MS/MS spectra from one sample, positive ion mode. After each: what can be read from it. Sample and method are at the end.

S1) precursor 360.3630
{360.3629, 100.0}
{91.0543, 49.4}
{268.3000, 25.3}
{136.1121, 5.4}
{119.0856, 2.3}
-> Likely Cetalkonium, CCCCCCCCCCCCCCCC[N+](C)(C)Cc1ccccc1 or a close isomer (C25H46N, [M]+). Class: Benzene and substituted derivatives. It comes off at 462 s.
Structure candidates for C25H46N [M]+, most likely first: Cetalkonium, CCCCCCCCCCCCCCCC[N+](C)(C)Cc1ccccc1 (0.80); other (0.20)
Annotated peaks: 91.0543 C7H7+; 119.0856 C9H11+; 136.1121 C9H14N+; 268.3000 C18H38N+ loss of C7H8; 360.3629 precursor

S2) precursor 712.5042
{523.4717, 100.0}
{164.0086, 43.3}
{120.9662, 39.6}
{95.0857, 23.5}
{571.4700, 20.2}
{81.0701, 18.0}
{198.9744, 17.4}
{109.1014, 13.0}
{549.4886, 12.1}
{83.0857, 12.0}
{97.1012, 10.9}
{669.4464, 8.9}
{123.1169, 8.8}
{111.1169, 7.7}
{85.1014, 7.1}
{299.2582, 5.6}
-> Ion formula probably C36H73NO10P+. It comes off at 462 s.

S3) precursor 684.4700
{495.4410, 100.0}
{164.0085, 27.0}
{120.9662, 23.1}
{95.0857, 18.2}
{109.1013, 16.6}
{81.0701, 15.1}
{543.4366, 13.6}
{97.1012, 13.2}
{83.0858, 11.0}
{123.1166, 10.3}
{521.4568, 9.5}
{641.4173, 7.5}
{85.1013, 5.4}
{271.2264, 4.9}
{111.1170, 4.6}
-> By mass alone: 123.1166 C9H15+, 109.1013 C8H13+, 97.1012 C7H13+, 95.0857 C7H11+, 85.1013 C6H13+, 83.0858 C6H11+, 81.0701 C6H9+. It comes off at 463 s.

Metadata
Source: Bacillus cereus
Mass spectrometer: Q Exactive
Preparation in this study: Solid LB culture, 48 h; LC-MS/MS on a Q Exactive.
Time: 48 h
Strain: AH187
Genotype: eps mutant
Medium: LB agar
Dataset: Baccereus
